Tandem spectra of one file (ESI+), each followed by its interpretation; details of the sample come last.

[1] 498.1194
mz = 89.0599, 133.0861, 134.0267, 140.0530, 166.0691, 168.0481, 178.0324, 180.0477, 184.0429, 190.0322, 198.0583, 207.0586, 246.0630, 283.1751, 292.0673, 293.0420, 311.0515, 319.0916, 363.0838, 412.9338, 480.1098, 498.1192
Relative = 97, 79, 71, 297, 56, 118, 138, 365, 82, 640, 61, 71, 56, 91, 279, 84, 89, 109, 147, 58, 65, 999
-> Ion formula probably C21H28N3O5S3+. Estimated probability 0.58. Eluted at 451 s.
Annotated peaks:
  134.0267: C4H8NO2S+
  140.0530: C7H10NS+
  166.0691: C9H12NS+
  168.0481: C8H10NOS+
  178.0324: C9H8NOS+
  180.0477: C9H10NOS+
  184.0429: C8H10NO2S+
  190.0322: C10H8NOS+
  198.0583: C9H12NO2S+
  207.0586: C10H11N2OS+
  246.0630: C10H16NO2S2+
  292.0673: C11H18NO4S2+
  293.0420: C13H13N2O2S2+
  311.0515: C13H15N2O3S2+ (C8H13NO2S lost)
  319.0916: C19H15N2OS+ (C2H13NO4S2 lost)
  363.0838: C17H19N2O3S2+ (C4H9NO2S lost)
  480.1098: C21H26N3O4S3+ (H2O lost)
  498.1192: precursor

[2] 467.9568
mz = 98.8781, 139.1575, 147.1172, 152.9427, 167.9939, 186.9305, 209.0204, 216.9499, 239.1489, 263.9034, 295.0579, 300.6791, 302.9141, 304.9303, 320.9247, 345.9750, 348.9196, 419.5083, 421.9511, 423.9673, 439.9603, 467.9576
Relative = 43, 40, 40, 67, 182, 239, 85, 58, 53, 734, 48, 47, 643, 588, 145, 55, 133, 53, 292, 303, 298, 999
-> Likely inorganic or metal-containing ion. Estimated probability 0.65. Eluted at 453 s.

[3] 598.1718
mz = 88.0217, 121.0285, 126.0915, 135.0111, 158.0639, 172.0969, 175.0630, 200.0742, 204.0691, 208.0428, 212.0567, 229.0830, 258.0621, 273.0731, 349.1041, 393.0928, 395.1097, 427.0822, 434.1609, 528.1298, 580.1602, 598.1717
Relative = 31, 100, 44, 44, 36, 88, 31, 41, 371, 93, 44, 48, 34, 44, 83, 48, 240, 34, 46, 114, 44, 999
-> Ion formula probably C26H36N3O7S3+. Estimated probability 0.64. Eluted at 455 s.
Annotated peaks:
  88.0217: C3H6NS+
  121.0285: C7H5O2+
  126.0915: C7H12NO+
  135.0111: C4H7O3S+
  158.0639: C7H12NOS+
  172.0969: C8H14NO3+
  200.0742: C9H14NO2S+
  204.0691: C8H14NO3S+
  208.0428: C10H10NO2S+
  349.1041: C17H21N2O2S2+
  393.0928: C18H21N2O4S2+
  395.1097: C18H23N2O4S2+
  427.0822: C18H23N2O4S3+ (C8H13NO3 lost)
  434.1609: C18H32N3O3S3+ (C8H4O4 lost)
  528.1298: C22H30N3O6S3+ (C4H6O lost)
  580.1602: C26H34N3O6S3+ (H2O lost)
  598.1717: precursor

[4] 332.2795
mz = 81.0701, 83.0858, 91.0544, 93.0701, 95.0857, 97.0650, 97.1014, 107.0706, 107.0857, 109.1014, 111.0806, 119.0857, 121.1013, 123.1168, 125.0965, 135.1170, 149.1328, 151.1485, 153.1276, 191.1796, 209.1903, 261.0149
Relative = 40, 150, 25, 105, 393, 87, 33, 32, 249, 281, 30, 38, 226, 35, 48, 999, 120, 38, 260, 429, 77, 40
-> Ion C18H38NO4+, likely [M+NH4]+ of C18H34O4; structure open. Estimated probability 0.89. Eluted at 454 s.
Possible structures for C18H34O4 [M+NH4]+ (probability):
  CC(C)CC(C)(C#CC(C)(CC(C)C)OCCO)OCCO 29%
  none of these 71%
Annotated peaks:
  81.0701: C6H9+
  83.0858: C6H11+
  93.0701: C7H9+
  95.0857: C7H11+
  97.0650: C6H9O+
  107.0857: C8H11+
  109.1014: C8H13+
  121.1013: C9H13+
  125.0965: C8H13O+
  135.1170: C10H15+ (C8H23NO4 lost)
  149.1328: C11H17+ (C7H21NO4 lost)
  153.1276: C10H17O+ (C8H21NO3 lost)

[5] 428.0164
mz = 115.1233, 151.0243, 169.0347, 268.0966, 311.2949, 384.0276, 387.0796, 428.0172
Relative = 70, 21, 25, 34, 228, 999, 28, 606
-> Ion formula probably C17H15N3NaO3S3+. Another ion of the same compound would help confirm this. Estimated probability 0.72. Eluted at 453 s.
Annotated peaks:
  384.0276: C16H15N3NaOS3+ (CO2 lost)
  428.0172: precursor

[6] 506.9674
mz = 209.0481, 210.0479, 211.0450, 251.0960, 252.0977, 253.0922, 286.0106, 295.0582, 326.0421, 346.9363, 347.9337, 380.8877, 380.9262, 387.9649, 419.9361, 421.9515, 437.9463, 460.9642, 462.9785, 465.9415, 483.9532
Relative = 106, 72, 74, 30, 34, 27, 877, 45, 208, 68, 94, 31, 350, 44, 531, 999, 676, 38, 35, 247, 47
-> Likely inorganic or metal-containing ion. Estimated probability 0.80. Eluted at 456 s.

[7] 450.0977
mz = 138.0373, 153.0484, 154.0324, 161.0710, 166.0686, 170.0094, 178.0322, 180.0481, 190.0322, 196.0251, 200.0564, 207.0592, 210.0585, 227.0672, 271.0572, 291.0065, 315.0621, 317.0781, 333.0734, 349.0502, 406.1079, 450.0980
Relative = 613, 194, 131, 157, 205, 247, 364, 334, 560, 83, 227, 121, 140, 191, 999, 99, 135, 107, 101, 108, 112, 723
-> Ion formula probably C20H24N3O3S3+. Estimated probability 0.61. Eluted at 450 s.
Annotated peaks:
  138.0373: C7H8NS+
  153.0484: C7H9N2S+
  154.0324: C7H8NOS+
  161.0710: C9H9N2O+
  166.0686: C9H12NS+
  170.0094: C7H8NS2+
  178.0322: C9H8NOS+
  180.0481: C9H10NOS+
  190.0322: C10H8NOS+
  196.0251: C9H10NS2+
  200.0564: C9H14NS2+
  207.0592: C10H11N2OS+
  210.0585: C10H12NO2S+
  227.0672: C10H15N2S2+
  315.0621: C16H15N2OS2+ (C4H9NO2S lost)
  317.0781: C16H17N2OS2+ (C4H7NO2S lost)
  333.0734: C16H17N2O2S2+ (C4H7NOS lost)
  349.0502: C16H17N2OS3+ (C4H7NO2 lost)
  406.1079: C19H24N3OS3+ (CO2 lost)
  450.0980: precursor

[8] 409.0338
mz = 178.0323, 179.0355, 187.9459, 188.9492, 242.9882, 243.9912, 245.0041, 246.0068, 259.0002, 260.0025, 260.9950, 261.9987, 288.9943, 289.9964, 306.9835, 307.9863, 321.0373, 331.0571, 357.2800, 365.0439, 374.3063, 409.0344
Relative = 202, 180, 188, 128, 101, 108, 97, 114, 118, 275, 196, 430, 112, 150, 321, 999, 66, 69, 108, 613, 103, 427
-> Likely iron adduct ion: FeC9H23NO11S+. Estimated probability 0.64. Eluted at 453 s.

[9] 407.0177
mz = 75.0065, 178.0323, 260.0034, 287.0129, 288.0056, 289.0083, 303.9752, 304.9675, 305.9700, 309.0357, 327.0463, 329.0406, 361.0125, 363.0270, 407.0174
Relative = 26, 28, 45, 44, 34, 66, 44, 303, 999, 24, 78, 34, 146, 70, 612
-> Mass differences fit CH2O2 to 361.0125. Ranked ion formulas (unconfirmed): C16H16BrN4O2S+ 0.48. Eluted at 457 s.

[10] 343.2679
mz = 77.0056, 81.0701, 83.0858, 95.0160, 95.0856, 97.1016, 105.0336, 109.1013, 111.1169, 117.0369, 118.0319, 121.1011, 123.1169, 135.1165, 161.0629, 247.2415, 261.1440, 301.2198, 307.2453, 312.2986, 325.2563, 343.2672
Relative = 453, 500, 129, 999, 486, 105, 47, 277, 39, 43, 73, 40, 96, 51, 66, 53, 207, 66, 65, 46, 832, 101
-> Ion C20H39O2S+, likely [M+H]+ of C20H38O2S; structure open. Estimated probability 0.74. Eluted at 456 s.
Possible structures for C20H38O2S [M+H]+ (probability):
  CCCCCC=CCC=CCCCCCCCCS(=O)CCO (in silico) 18%
  none of these 82%
Annotated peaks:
  77.0056: C2H5OS+
  81.0701: C6H9+
  83.0858: C6H11+
  95.0160: C2H7O2S+
  95.0856: C7H11+
  97.1016: C7H13+
  109.1013: C8H13+
  117.0369: C5H9OS+
  121.1011: C9H13+
  123.1169: C9H15+
  135.1165: C10H15+
  161.0629: C7H13O2S+ (C13H26 lost)
  247.2415: C18H31+ (C2H8O2S lost)
  301.2198: C17H33O2S+ (C3H6 lost)
  307.2453: C20H35S+ (2 H2O lost)
  325.2563: C20H37OS+ (H2O lost)
  343.2672: precursor

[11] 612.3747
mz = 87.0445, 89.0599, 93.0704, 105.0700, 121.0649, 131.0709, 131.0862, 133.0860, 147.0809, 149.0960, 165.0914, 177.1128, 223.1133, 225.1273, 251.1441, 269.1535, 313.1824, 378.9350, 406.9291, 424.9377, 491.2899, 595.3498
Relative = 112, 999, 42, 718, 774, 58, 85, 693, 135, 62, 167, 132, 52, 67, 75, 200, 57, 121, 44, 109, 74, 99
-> Ion C32H54NO10+, likely [M+NH4]+ of C32H50O10; structure open. Estimated probability 0.89. Eluted at 452 s.
Possible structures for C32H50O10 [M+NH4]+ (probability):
  CC(c1ccccc1)c1ccc(OCCOCCOCCOCCOCCOCCOCCOCCOCCO)cc1 (in silico) 9%
  OCCOCCOCCOCCOCCOCCOCCOCCOCCOc1ccccc1CCc1ccccc1 (in silico) 3%
  none of these 88%
Annotated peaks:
  87.0445: C4H7O2+
  89.0599: C4H9O2+
  93.0704: C7H9+
  105.0700: C8H9+
  121.0649: C8H9O+
  131.0709: C6H11O3+
  131.0862: C10H11+
  133.0860: C6H13O3+
  147.0809: C10H11O+
  149.0960: C10H13O+
  165.0914: C10H13O2+
  177.1128: C8H17O4+
  225.1273: C16H17O+
  251.1441: C18H19O+
  269.1535: C18H21O2+
  595.3498: C32H51O10+ (NH3 lost)

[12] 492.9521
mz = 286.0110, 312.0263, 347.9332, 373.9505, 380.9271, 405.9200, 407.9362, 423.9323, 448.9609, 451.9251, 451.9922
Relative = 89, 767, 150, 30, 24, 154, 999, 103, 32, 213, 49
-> Likely inorganic or metal-containing ion. Estimated probability 0.80. Eluted at 452 s.

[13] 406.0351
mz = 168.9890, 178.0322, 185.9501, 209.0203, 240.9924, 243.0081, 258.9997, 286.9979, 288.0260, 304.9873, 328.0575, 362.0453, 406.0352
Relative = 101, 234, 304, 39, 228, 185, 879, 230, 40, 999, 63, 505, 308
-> Ion C17H16N3O3S3+, likely [M+H]+ of C17H15N3O3S3; structure open. Estimated probability 0.74. Eluted at 453 s.
Possible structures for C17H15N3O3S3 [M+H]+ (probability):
  CC1(C(=O)O)CSC(c2csc(C3CSC(c4ccccc4O)=N3)n2)=N1 (in silico) 22%
  none of these 78%
Annotated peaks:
  168.9890: C6H5N2S2+
  178.0322: C9H8NOS+
  240.9924: C9H9N2S3+ (C8H7NO3 lost)
  243.0081: C9H11N2S3+ (C8H5NO3 lost)
  258.9997: C12H7N2OS2+ (C5H9NO2S lost)
  286.9979: C10H11N2O2S3+ (C7H5NO lost)
  288.0260: C13H10N3OS2+ (C4H6O2S lost)
  304.9873: C13H9N2OS3+ (C4H7NO2 lost)
  328.0575: C16H14N3OS2+ (CH2O2S lost)
  362.0453: C16H16N3OS3+ (CO2 lost)
  406.0352: precursor

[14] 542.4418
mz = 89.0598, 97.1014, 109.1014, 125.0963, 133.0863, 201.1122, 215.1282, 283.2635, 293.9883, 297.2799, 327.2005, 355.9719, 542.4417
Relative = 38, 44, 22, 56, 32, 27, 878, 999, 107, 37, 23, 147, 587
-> Ion formula probably C31H60NO6+. Estimated probability 0.67. Eluted at 451 s.
Possible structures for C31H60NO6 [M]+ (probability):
  CCCCCCCCCCCCCCCC(=O)OCC[N+](C)(C)CCOC(=O)CCCCCCCC(=O)O (in silico) 15%
  none of these 85%
Annotated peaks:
  97.1014: C7H13+
  125.0963: C8H13O+
  215.1282: C11H19O4+
  283.2635: C18H35O2+
  542.4417: precursor

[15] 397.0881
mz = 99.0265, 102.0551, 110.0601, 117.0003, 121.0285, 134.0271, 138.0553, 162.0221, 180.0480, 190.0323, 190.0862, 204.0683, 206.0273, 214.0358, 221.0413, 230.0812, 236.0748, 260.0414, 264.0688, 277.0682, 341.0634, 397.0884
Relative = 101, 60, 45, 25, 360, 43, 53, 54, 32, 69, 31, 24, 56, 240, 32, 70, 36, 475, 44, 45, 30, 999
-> Small ions: 138.0553 C7H8NO2+, 110.0601 C6H8NO+, 102.0551 C4H8NO2+. Ranked ion formulas (unconfirmed): C17H21N2O5S2+ 0.15. Eluted at 452 s.

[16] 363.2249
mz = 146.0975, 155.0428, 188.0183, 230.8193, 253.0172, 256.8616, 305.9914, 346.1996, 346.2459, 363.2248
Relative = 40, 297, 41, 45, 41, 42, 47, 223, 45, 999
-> Ion C18H32N2NaO4+, likely [M+Na]+ of C18H32N2O4; structure open. Class: Carboxylic acids and derivatives. Another ion of the same compound would help confirm this. Estimated probability 0.86. Eluted at 454 s.
Annotated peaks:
  146.0975: C10H12N+
  155.0428: C4H8N2NaO3+
  346.1996: C18H29NNaO4+ (NH3 lost)
  363.2248: precursor

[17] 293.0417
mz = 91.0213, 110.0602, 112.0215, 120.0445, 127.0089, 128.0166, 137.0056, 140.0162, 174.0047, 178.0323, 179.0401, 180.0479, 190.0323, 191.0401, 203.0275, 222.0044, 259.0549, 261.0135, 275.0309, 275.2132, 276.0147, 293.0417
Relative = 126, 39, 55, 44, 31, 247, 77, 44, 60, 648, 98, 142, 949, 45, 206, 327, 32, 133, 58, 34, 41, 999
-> Ion C13H13N2O2S2+, likely [M+H]+ of C13H12N2O2S2; structure open. Estimated probability 0.86. Eluted at 452 s.
Possible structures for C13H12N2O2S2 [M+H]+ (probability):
  O=CC1=CSC(C2CSC(c3ccccc3O)=N2)N1 (in silico) 15%
  none of these 85%
Annotated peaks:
  91.0213: C3H7OS+
  110.0602: C6H8NO+ (C7H5NOS2 lost)
  112.0215: C5H6NS+ (C8H7NO2S lost)
  120.0445: C7H6NO+ (C6H7NOS2 lost)
  128.0166: C5H6NOS+ (C8H7NOS lost)
  137.0056: C7H5OS+ (C6H8N2OS lost)
  140.0162: C6H6NOS+ (C7H7NOS lost)
  174.0047: C6H8NOS2+ (C7H5NO lost)
  178.0323: C9H8NOS+ (C4H5NOS lost)
  179.0401: C9H9NOS+•
  180.0479: C9H10NOS+ (C4H3NOS lost)
  190.0323: C10H8NOS+ (C3H5NOS lost)
  203.0275: C10H7N2OS+ (C3H6OS lost)
  222.0044: C10H8NOS2+ (C3H5NO lost)
  275.0309: C13H11N2OS2+ (H2O lost)
  276.0147: C13H10NO2S2+ (NH3 lost)
  293.0417: precursor

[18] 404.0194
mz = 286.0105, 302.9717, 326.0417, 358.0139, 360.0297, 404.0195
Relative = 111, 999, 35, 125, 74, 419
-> Ion C17H14N3O3S3+, likely [M+H]+ of C17H13N3O3S3; structure open. Estimated probability 0.76. Eluted at 456 s.
Possible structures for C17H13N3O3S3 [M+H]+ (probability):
  CC1(C(=O)O)CSC(c2csc(-c3csc(-c4ccccc4O)n3)n2)=N1 (in silico) 15%
  none of these 85%
Annotated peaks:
  286.0105: C13H8N3OS2+ (C4H6O2S lost)
  302.9717: C13H7N2OS3+ (C4H7NO2 lost)
  358.0139: C16H12N3OS3+ (CH2O2 lost)
  360.0297: C16H14N3OS3+ (CO2 lost)
  404.0195: precursor

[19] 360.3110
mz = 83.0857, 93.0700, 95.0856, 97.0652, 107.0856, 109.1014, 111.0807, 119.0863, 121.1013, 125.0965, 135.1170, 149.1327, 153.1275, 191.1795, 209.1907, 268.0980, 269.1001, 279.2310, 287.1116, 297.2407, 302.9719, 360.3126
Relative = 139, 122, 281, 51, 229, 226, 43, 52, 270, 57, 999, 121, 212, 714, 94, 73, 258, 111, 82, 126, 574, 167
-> Ion formula probably C20H42NO4+. Estimated probability 0.58. Eluted at 455 s.
Possible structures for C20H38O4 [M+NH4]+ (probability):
  3-hexanoyloxytetradecanoic acid, CCCCCCCCCCCC(CC(=O)O)OC(=O)CCCCC 6%
  8-hexanoyloxytetradecanoic acid, CCCCCCC(CCCCCCC(=O)O)OC(=O)CCCCC 4%
  none of these 90%
Annotated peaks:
  83.0857: C6H11+
  93.0700: C7H9+
  95.0856: C7H11+
  97.0652: C6H9O+
  107.0856: C8H11+
  109.1014: C8H13+
  111.0807: C7H11O+
  119.0863: C9H11+
  121.1013: C9H13+
  125.0965: C8H13O+
  135.1170: C10H15+
  149.1327: C11H17+
  153.1275: C10H17O+
  191.1795: C14H23+ (C6H19NO4 lost)
  279.2310: C18H31O2+ (C2H11NO2 lost)
  360.3126: precursor

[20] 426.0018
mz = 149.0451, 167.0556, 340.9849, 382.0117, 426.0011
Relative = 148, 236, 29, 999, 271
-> Ion C17H13N3NaO3S3+, likely [M+Na]+ of C17H13N3O3S3; structure open. Another ion of the same compound would help confirm this. Estimated probability 0.71. Eluted at 457 s.
Annotated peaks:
  382.0117: C16H13N3NaOS3+ (CO2 lost)
  426.0011: precursor

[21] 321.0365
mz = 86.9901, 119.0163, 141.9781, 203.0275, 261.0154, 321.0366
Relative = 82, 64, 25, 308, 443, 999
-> Tentatively COC(=O)C1CSC(c2csc(-c3ccccc3O)n2)=N1 (C14H12N2O3S2, [M+H]+). Estimated probability 0.51. Eluted at 454 s.
Possible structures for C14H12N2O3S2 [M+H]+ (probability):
  COC(=O)C1CSC(c2csc(-c3ccccc3O)n2)=N1 51%
  COC(=O)C1CSC(C=Cc2nc3ccc(O)cc3s2)=N1 5%
  none of these 44%
Annotated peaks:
  86.9901: C3H3OS+
  119.0163: C4H7O2S+
  141.9781: C5H4NS2+ (C9H9NO3 lost)
  203.0275: C10H7N2OS+ (C4H6O2S lost)
  261.0154: C12H9N2OS2+ (C2H4O2 lost)
  321.0366: precursor

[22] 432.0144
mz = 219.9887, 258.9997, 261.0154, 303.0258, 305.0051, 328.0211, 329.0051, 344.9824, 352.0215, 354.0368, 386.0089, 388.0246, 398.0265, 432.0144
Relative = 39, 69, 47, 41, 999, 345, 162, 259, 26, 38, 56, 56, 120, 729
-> Mass differences fit H2S to 398.0265. Ranked ion formulas (unconfirmed): C17H10N3O9S+ 0.34. Eluted at 457 s.

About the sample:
Species: Escherichia coli
Mass spectrometer: Q Exactive
Study design: Benchmarking of a chelomics approach (post-column metal infusion to detect metal-binding compounds) against native metabolomics. Tested on E. coli Nissle culture extracts with domoic acid and on purified siderophore and domoic acid standards.
Preparation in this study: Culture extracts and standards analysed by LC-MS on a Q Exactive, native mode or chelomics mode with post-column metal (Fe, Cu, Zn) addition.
Method: chelomics
Strain: Nissle
Treatment: domoic acid
Material: culture extract
Title: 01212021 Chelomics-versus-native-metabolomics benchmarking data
